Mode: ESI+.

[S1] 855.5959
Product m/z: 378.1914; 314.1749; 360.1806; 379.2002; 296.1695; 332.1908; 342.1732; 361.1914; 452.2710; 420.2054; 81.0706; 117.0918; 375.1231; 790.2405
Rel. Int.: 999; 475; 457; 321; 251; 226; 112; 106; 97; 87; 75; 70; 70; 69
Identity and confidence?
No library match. No formula scored well. By mass alone: 117.0918 C6H13O2+, 81.0706 C6H9+. Retention time: 6.1 min.

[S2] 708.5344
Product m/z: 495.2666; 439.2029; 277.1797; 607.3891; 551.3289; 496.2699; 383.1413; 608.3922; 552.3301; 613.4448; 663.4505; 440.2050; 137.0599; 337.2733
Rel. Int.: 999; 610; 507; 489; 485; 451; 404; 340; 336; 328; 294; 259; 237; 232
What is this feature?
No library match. No formula scored well. Retention time: 6.1 min.

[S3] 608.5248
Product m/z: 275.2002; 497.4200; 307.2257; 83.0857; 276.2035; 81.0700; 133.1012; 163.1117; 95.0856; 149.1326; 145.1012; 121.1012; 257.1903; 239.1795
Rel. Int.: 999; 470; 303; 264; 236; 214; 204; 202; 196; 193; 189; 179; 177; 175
ion: C18H27O2+; C30H57O5+ (C7H13N lost); C19H31O3+; C6H11+; -; C6H9+; C10H13+; C11H15O+; C7H11+; C11H17+; C11H13+; -; C18H25O+; C18H23+
What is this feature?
Ion C37H70NO5+, likely [M+NH4]+ of C37H66O5; structure open. Retention time: 6.1 min.

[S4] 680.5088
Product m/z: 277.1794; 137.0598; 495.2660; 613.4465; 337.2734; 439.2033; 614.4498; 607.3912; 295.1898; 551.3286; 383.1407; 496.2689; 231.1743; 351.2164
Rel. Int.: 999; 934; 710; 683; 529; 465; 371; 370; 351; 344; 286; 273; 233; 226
ion: C17H25O3+; C8H9O2+; -; C38H61O6+ (CH9NO2 lost); C21H37O3+; -; -; -; C17H27O4+; -; -; -; C16H23O+; C20H31O5+
Annotation?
Ion C39H70NO8+, likely [M+NH4]+ of C39H66O8; structure open. Retention time: 6.1 min.

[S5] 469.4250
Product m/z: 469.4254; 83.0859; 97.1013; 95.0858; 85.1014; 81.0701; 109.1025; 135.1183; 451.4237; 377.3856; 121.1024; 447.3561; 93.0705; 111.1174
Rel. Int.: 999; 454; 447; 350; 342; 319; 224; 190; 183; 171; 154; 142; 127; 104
ion: precursor; C6H11+; C7H13+; C7H11+; C6H13+; C6H9+; -; -; -; -; -; -; C7H9+; C8H15+
Best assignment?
Tentatively the lipid MG 26:1 (C29H56O4, [M+H]+). Retention time: 6.1 min.

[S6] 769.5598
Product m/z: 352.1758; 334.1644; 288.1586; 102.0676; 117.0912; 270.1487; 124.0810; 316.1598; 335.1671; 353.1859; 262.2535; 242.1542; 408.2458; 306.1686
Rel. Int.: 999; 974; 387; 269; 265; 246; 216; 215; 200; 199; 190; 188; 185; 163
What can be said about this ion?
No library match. No formula scored well. By mass alone: 117.0912 C6H13O2+. Retention time: 6.1 min.

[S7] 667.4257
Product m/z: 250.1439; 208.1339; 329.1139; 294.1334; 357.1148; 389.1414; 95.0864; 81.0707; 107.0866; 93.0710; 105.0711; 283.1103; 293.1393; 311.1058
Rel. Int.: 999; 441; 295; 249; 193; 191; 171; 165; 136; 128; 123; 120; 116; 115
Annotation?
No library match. No formula scored well. By mass alone: 95.0864 C7H11+, 81.0707 C6H9+. Retention time: 6.1 min.

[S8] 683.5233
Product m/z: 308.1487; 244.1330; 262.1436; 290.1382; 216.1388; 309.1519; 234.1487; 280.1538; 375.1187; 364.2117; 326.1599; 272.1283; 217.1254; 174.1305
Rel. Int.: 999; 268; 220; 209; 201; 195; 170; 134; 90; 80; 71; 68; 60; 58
ion: C16H22NO5+; C15H18NO2+; C15H20NO3+; C16H20NO4+; C14H18NO+; -; C14H20NO2+; C15H22NO4+; -; C20H30NO5+; C16H24NO6+; C16H18NO3+; -; -
Annotation?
Best ion formula, uncertain: C38H71N2O8+. Retention time: 6.1 min.

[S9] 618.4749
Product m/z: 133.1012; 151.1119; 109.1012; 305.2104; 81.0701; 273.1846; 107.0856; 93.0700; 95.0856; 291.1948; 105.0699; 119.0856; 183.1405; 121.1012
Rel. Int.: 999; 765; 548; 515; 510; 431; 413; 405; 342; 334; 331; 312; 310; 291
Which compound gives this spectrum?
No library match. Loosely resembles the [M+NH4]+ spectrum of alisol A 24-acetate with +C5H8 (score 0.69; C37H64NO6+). Ranked ion formulas (unconfirmed): C37H64NO6+, score 0.46; C34H68NO6S+, score 0.12. By mass alone: 151.1119 C10H15O+, 133.1012 C10H13+, 119.0856 C9H11+, 109.1012 C8H13+, 107.0856 C8H11+, 105.0699 C8H9+, 95.0856 C7H11+, 93.0700 C7H9+, 81.0701 C6H9+. Retention time: 6.1 min.

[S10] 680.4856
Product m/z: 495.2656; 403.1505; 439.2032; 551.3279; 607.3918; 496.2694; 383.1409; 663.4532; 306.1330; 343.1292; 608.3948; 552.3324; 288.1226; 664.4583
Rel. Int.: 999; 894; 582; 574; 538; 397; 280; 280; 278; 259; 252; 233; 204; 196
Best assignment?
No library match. No formula scored well. Retention time: 6.1 min.

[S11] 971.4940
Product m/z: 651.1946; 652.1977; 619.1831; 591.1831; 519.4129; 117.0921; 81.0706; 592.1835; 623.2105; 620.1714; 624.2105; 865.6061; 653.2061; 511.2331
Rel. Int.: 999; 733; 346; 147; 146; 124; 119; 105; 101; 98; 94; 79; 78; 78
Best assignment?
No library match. No formula scored well. By mass alone: 81.0706 C6H9+. Retention time: 6.2 min.

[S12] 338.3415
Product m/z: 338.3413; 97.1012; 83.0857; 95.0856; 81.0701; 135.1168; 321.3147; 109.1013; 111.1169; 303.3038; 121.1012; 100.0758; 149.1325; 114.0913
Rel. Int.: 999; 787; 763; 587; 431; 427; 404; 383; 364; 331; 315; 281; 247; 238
ion: precursor; C7H13+; C6H11+; C7H11+; C6H9+; C10H15+; C22H41O+ (NH3 lost); C8H13+; C8H15+; C22H39+ (H2O + NH3 lost); -; C5H10NO+; C11H17+ (C11H27NO lost); C6H12NO+
Annotation?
Ion C22H44NO+, likely [M+H]+ of C22H43NO; structure open. Class: Fatty Acyls. Retention time: 6.2 min.

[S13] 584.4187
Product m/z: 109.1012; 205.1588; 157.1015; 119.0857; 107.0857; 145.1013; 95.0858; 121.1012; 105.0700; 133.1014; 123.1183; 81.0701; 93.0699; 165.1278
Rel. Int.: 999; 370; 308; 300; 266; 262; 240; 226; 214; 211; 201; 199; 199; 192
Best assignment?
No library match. Ranked ion formulas (unconfirmed): C32H58NO8+, score 0.16. By mass alone: 165.1278 C11H17O+, 157.1015 C12H13+, 145.1013 C11H13+, 133.1014 C10H13+, 119.0857 C9H11+, 109.1012 C8H13+, 107.0857 C8H11+, 105.0700 C8H9+, 95.0858 C7H11+, 93.0699 C7H9+, 81.0701 C6H9+. Retention time: 6.2 min.

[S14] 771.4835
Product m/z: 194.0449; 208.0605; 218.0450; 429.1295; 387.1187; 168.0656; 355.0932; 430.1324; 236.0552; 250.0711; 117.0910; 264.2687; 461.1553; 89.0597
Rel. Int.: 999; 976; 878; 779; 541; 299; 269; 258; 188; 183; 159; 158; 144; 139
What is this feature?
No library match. No formula scored well. By mass alone: 89.0597 C4H9O2+. Retention time: 6.2 min.

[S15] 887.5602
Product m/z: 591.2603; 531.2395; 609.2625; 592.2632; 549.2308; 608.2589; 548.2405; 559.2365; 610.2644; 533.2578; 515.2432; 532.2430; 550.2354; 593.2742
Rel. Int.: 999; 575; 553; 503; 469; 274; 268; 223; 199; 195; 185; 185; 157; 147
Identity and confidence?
Best ion formula, uncertain: C55H73N4O6+. The selected precursor is its M+2 isotope peak. Retention time: 6.2 min.

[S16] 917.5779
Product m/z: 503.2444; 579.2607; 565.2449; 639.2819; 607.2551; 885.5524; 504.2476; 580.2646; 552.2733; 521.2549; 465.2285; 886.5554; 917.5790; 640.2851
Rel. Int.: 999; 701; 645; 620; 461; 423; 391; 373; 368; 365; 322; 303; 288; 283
ion: -; C34H35N4O5+; C33H33N4O5+; C36H39N4O7+; C35H35N4O6+; C55H73N4O6+ (CH4O lost); -; -; -; -; -; -; precursor; -
Identity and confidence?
Best ion formula, uncertain: C56H77N4O7+. Retention time: 6.3 min.
Possible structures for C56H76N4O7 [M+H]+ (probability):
C=Cc1c(C)c2cc3nc(c4c5nc(cc6[nH]c(cc1[nH]2)c(C)c6CC)C(C)=C5C(=O)OC4(OC)C(=O)OC)C(CCC(=O)OCC=C(C)CCCC(C)CCCC(C)CCCC(C)C)C3C, p=26%
C=Cc1c2[nH]c(c1C)C=C1N=C(C(=C(O)C(=O)OC)C3=NC(=CC4=NC(=C2)C(C)=C4CC)C(C)=C3C(=O)OC)C(CCC(=O)OCC=C(C)CCCC(C)CCCC(C)CCCC(C)C)C1C, p=4%
none of these, p=70%

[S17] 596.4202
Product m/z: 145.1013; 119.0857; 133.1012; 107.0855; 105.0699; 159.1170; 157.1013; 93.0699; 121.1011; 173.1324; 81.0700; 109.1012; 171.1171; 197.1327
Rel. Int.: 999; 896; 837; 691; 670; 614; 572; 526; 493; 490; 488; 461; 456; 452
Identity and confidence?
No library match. No formula scored well. By mass alone: 173.1324 C13H17+, 171.1171 C13H15+, 159.1170 C12H15+, 157.1013 C12H13+, 145.1013 C11H13+, 133.1012 C10H13+, 119.0857 C9H11+, 109.1012 C8H13+, 107.0855 C8H11+, 105.0699 C8H9+, 93.0699 C7H9+, 81.0700 C6H9+. Retention time: 6.3 min.

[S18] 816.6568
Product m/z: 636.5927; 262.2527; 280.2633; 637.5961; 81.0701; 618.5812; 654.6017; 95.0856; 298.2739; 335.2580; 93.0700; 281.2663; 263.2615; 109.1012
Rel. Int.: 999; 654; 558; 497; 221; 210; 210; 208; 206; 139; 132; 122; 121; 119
ion: C40H78NO4+ (C6H12O6 lost); C18H32N+; C18H34NO+; -; C6H9+; C40H76NO3+ (C6H14O7 lost); C40H80NO5+ (C6H10O5 lost); C7H11+; C18H36NO2+; C21H35O3+; C7H9+; -; -; C8H13+
Annotation?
Ion C46H90NO10+, likely [M+H]+ of C46H89NO10; structure open. Retention time: 6.3 min.

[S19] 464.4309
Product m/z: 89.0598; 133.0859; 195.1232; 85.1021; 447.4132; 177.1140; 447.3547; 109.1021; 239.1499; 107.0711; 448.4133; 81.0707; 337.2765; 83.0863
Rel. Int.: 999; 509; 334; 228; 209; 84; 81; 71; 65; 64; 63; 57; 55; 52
ion: -; -; C8H19O5+; C6H13+; -; -; -; C8H13+; -; C4H11O3+; -; C6H9+; -; C6H11+
Identity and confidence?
Tentatively 2-[2-[2-(2-octadecoxyethoxy)ethoxy]ethoxy]ethanol, CCCCCCCCCCCCCCCCCCOCCOCCOCCOCCO or a related isomer (C26H54O5, [M+NH4]+). Class: Organooxygen compounds. Retention time: 6.3 min.
Possible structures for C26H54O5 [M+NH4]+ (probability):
2-[2-[2-(2-octadecoxyethoxy)ethoxy]ethoxy]ethanol, CCCCCCCCCCCCCCCCCCOCCOCCOCCOCCO, p=64%
none of these, p=36%

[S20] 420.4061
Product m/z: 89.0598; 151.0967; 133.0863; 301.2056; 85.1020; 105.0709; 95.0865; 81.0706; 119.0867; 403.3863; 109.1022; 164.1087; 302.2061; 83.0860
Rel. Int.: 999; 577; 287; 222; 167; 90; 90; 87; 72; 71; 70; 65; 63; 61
ion: -; C6H15O4+; -; -; C6H13+; C8H9+; C7H11+; C6H9+; -; -; C8H13+; -; -; C6H11+
What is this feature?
Tentatively 2-[2-(2-octadecoxyethoxy)ethoxy]ethanol, CCCCCCCCCCCCCCCCCCOCCOCCOCCO or a related isomer (C24H50O4, [M+NH4]+). Class: Organooxygen compounds. Retention time: 6.3 min.
Possible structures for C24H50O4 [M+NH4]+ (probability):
2-[2-(2-octadecoxyethoxy)ethoxy]ethanol, CCCCCCCCCCCCCCCCCCOCCOCCOCCO, p=62%
CC(C)CCCCCCCCCCCCCCCOCCOCCOCCO (in silico), p=3%
none of these, p=35%

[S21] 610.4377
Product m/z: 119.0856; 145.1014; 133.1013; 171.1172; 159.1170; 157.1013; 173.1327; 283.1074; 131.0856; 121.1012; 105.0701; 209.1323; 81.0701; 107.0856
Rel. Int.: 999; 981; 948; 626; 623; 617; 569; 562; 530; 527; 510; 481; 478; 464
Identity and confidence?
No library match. No formula scored well. By mass alone: 173.1327 C13H17+, 171.1172 C13H15+, 159.1170 C12H15+, 157.1013 C12H13+, 145.1014 C11H13+, 133.1013 C10H13+, 131.0856 C10H11+, 119.0856 C9H11+, 107.0856 C8H11+, 105.0701 C8H9+, 81.0701 C6H9+. Retention time: 6.3 min.

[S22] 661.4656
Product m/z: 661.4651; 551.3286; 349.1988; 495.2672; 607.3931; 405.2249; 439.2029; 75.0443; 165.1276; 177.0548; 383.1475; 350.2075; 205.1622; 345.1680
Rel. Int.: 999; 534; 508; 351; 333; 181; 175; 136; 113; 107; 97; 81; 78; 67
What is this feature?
Best ion formula, uncertain: C37H66NaO8+. Retention time: 6.3 min.

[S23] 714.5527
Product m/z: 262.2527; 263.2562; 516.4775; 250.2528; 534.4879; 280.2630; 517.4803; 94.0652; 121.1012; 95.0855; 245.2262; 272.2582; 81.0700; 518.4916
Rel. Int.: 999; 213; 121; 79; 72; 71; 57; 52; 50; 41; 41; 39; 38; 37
ion: C18H32N+; -; C34H62NO2+ (C6H14O7 lost); C17H32N+; C34H64NO3+ (C6H12O6 lost); C18H34NO+; -; C6H8N+; -; C7H11+; C18H29+; -; -; -
Annotation?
Tentatively the lipid HexCer 34:2;O3 (C40H75NO9, [M+H]+). Retention time: 6.3 min.

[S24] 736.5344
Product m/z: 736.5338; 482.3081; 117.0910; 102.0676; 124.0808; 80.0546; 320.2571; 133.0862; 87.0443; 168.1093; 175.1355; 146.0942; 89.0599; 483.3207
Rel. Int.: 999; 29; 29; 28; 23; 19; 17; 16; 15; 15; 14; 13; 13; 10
ion: precursor; C24H45NNaO7+; C6H13O2+; -; -; -; -; -; C4H7O2+; -; C12H17N+•; C8H13NNa+; -; C26H45NO7+•
What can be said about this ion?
Tentatively the lipid HexCer 34:2;O3 (C40H75NO9, [M+Na]+). Retention time: 6.3 min.

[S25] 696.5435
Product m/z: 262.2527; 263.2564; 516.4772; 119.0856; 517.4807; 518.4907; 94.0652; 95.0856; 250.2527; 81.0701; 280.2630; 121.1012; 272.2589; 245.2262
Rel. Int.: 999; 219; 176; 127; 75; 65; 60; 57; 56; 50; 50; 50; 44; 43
ion: C18H32N+; -; C34H62NO2+ (C6H12O6 lost); C9H11+; -; -; C6H8N+; C7H11+; C17H32N+; C6H9+; C18H34NO+; -; C16H34NO2+; C18H29+
What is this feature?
Tentatively the lipid HexCer 34:3;O2 (C40H73NO8, [M+H]+). Retention time: 6.3 min.

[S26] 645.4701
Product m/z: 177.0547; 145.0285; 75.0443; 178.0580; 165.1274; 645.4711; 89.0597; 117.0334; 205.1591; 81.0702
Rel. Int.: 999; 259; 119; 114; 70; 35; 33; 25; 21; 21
ion: C10H9O3+; C9H5O2+; C3H7O2+; -; C11H17O+; precursor; -; -; -; -
Annotation?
Best ion formula, uncertain: C39H65O7+. A better scan would help confirm this. Retention time: 6.3 min.
Possible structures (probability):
COc1cc(C=CC(=O)OCCCCCCCCCCCCCCCCCCCCCCCCCC(=O)OCC(O)CO)ccc1O as [M+H-H2O]+, p=17%
COc1cc(C=CC(=O)OCC2COC(=O)CCCCCCCCCCCCCCCCCCCCCCCCCO2)ccc1O as [M+H]+ (in silico), p=7%
none of these, p=76%

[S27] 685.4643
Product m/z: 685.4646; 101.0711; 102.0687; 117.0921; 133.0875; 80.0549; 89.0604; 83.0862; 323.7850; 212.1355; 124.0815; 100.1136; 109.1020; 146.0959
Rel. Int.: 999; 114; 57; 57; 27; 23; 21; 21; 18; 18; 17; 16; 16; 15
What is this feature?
Ion formula C39H66NaO8+; adduct and structure open. Another ion of the same compound would help confirm this. Retention time: 6.4 min.

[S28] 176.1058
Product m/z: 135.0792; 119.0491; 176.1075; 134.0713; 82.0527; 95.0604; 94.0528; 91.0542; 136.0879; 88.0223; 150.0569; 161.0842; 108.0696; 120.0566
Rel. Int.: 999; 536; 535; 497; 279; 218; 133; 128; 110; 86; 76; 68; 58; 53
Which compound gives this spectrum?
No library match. No formula scored well. By mass alone: 134.0713 C7H8N3+, 91.0542 C7H7+. Retention time: 6.4 min.

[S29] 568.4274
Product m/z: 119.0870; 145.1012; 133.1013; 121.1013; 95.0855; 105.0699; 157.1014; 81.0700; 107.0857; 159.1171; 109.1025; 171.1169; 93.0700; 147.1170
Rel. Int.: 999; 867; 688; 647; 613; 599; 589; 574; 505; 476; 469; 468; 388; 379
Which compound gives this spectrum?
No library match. No formula scored well. By mass alone: 171.1169 C13H15+, 159.1171 C12H15+, 157.1014 C12H13+, 147.1170 C11H15+, 145.1012 C11H13+, 133.1013 C10H13+, 107.0857 C8H11+, 105.0699 C8H9+, 95.0855 C7H11+, 93.0700 C7H9+, 81.0700 C6H9+. Retention time: 6.4 min.

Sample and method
Organism or sample type: Zea mays
Instrument: Q-Exactive
Preparation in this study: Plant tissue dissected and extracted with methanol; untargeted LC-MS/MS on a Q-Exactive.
Material: corn plant tissue
Extract: methanol
Treatment: untreated control
Study: Corn-Bacillus Interaction V
Tags: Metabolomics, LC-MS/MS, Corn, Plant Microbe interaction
